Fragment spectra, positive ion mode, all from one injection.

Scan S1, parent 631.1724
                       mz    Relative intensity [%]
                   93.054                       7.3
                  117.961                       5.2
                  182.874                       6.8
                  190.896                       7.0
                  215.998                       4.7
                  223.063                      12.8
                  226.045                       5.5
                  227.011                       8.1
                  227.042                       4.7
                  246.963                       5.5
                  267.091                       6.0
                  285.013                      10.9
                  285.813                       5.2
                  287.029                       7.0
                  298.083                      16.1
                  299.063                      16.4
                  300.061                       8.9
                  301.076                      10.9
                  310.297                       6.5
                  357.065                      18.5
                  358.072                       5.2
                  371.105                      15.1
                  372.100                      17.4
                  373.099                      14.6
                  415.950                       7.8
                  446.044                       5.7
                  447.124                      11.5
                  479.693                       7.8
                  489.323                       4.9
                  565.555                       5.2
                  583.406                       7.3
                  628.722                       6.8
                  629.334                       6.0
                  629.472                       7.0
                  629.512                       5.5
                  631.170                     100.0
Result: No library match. Ranked ion formulas (unconfirmed): C27H32N2NaO14+, score 0.09. tR 13.1 min.

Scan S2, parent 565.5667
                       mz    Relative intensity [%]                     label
                  281.296                       6.9               C18H37N2+
                  282.279                      67.3               C18H36NO+
                  283.280                      22.7
                  299.305                      17.8              C18H39N2O+
                  309.330                      10.2
                  310.309                     100.0               C20H40NO+
                  311.315                      14.6
                  327.337                      13.2              C20H43N2O+
                  565.568                      90.3   C36H73N2O2+ precursor
Result: Likely N-[2-(hexadecanoylamino)ethyl]octadecanamide, CCCCCCCCCCCCCCCCCC(=O)NCCNC(=O)CCCCCCCCCCCCCCC or a close isomer (C36H72N2O2, [M+H]+). Likely class: Fatty Acyls. tR 13.1 min.
Structure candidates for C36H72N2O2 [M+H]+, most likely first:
N-[2-(hexadecanoylamino)ethyl]octadecanamide, CCCCCCCCCCCCCCCCCC(=O)NCCNC(=O)CCCCCCCCCCCCCCC 0.73
other 0.27

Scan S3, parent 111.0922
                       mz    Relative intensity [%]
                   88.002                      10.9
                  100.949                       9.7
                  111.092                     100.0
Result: Ion formula probably C6H11N2+. This scan alone may not settle the call. tR 14.6 min.

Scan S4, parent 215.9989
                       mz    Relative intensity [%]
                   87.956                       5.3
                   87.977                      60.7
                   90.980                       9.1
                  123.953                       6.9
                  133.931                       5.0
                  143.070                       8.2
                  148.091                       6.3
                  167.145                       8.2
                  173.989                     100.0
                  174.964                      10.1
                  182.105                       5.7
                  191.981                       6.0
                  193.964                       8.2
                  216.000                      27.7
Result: Reads as inorganic or metal-containing ion. This scan alone may not settle the call. tR 14.1 min.

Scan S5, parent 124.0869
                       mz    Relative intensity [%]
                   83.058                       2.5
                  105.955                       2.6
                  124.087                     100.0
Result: The ion is C6H10N3+. This scan alone may not settle the call. tR 12.6 min.

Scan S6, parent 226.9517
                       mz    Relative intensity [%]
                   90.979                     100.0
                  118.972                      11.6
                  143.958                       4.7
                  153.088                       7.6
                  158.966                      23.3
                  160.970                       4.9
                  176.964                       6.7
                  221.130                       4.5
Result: Likely salt cluster ion: C3HO4F3Na3+. tR 14.4 min.

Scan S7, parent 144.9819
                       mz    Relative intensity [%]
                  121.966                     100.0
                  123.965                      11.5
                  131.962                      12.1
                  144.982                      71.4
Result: Reads as inorganic or metal-containing ion. tR 14.6 min.

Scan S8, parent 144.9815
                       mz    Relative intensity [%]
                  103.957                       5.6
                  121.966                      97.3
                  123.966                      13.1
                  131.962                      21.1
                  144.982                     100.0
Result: Reads as inorganic or metal-containing ion. tR 12.4 min.

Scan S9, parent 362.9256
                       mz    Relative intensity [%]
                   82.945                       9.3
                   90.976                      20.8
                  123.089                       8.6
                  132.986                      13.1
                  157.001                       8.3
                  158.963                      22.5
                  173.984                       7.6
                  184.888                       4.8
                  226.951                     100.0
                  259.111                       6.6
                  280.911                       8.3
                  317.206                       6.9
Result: Reads as inorganic or metal-containing ion. tR 14.6 min.

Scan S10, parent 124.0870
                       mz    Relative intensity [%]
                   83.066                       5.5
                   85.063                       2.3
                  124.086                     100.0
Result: Ion formula probably C6H10N3+. tR 14.2 min.

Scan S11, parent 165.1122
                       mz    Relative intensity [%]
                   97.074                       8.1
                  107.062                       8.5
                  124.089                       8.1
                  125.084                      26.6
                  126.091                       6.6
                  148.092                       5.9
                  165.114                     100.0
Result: Ion formula probably C8H13N4+. This scan alone may not settle the call. tR 14.6 min.

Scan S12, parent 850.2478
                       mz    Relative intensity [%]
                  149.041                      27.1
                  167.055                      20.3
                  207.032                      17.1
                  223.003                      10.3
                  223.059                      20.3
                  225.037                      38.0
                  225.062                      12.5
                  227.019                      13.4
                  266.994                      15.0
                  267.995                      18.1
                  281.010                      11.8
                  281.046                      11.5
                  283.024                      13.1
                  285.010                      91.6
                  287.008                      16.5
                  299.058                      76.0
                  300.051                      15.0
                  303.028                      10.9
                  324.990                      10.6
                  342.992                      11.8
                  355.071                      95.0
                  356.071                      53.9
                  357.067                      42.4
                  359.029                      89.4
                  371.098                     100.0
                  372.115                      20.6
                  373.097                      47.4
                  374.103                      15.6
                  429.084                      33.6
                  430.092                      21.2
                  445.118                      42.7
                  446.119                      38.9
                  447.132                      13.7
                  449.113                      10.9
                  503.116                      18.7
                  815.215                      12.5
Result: Reads as siloxane background ion. This scan alone may not settle the call. tR 13.4 min.

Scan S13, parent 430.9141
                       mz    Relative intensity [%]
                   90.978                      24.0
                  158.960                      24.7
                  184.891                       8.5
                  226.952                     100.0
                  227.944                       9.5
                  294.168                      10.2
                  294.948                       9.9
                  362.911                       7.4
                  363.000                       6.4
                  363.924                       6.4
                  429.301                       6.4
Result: Reads as inorganic or metal-containing ion. tR 14.6 min.

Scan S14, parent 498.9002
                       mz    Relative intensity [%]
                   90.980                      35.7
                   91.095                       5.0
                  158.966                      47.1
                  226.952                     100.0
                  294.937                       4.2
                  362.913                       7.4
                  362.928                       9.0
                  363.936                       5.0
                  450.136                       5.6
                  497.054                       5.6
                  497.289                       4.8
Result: Reads as inorganic or metal-containing ion. tR 14.6 min.

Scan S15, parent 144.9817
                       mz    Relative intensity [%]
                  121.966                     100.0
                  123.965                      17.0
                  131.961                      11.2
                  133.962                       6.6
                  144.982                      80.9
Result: Reads as inorganic or metal-containing ion. tR 13.3 min.

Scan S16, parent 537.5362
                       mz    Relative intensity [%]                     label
                  281.297                       7.8
                  282.280                     100.0               C18H36NO+
                  283.284                      19.8
                  299.303                      15.9              C18H39N2O+
                  537.536                      61.0   C34H69N2O2+ precursor
Result: [M+H]+ of C34H68N2O2; a weak lead is N-[2-(hexadecanoylamino)ethyl]hexadecanamide, CCCCCCCCCCCCCCCC(=O)NCCNC(=O)CCCCCCCCCCCCCCC or something close to it. Likely class: Fatty Acyls. tR 14.3 min.
Structure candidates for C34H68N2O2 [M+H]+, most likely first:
N-[2-(hexadecanoylamino)ethyl]hexadecanamide, CCCCCCCCCCCCCCCC(=O)NCCNC(=O)CCCCCCCCCCCCCCC 0.66
other 0.34

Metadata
Species: Citrus sinensis
Instrument: maXis 4G
Run details: material: leaf; extract: ethanol (100%)
Dataset: UCR citrus Bridal Sachet 3D leaf mapping
MassIVE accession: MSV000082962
